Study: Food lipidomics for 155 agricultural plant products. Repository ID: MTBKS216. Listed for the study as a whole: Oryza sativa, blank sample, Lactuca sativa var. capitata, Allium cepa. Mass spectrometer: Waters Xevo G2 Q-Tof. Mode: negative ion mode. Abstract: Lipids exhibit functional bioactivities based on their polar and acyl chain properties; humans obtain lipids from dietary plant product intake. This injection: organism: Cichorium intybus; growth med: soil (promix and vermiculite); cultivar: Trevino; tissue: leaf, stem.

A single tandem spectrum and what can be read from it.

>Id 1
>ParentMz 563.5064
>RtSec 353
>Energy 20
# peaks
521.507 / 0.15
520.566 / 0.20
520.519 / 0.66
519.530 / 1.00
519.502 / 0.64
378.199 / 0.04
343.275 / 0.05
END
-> Best ion formula, uncertain: C36H67O4-. This scan alone may not settle the call. Some main peaks are unassigned, so the spectrum may be mixed.
